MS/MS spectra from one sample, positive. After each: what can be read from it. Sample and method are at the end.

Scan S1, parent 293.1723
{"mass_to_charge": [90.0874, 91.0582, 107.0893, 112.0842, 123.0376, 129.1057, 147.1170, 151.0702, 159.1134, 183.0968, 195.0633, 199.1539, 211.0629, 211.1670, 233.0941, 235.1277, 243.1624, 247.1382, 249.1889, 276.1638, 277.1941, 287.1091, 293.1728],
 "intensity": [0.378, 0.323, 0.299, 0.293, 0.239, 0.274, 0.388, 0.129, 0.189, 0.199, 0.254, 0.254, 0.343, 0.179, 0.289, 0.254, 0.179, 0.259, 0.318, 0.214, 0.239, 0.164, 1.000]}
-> Ion formula probably C15H26NaO4+. This ion alone may not settle the call. Some main peaks are unassigned, so the spectrum may be mixed. tR 265 s.

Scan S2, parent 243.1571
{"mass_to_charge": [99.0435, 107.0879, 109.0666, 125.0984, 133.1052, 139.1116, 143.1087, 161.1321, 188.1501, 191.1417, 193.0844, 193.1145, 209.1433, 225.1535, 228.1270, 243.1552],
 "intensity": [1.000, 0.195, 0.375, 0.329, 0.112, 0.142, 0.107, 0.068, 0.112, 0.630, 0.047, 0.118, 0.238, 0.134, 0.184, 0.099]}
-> Ion formula probably C13H23O4+. A better scan would help confirm this. tR 227 s.

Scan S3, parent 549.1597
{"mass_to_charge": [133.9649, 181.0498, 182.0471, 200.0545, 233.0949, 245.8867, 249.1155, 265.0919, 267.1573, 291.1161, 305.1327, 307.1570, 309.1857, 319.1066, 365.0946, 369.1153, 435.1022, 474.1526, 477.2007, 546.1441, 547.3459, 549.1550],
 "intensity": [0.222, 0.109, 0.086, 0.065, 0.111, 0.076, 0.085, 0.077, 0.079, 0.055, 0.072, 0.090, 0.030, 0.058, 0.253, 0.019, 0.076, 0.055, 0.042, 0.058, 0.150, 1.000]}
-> Ion formula probably C24H30NaO13+. This ion alone may not settle the call. tR 176 s.

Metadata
Species: Homo sapiens
Instrument: maXis
Preparation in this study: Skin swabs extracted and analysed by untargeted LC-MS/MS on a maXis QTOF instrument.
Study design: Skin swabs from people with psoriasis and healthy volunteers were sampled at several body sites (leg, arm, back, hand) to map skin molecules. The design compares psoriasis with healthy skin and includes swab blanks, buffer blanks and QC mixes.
Clinical group: healthy
Material: skin swab
Project: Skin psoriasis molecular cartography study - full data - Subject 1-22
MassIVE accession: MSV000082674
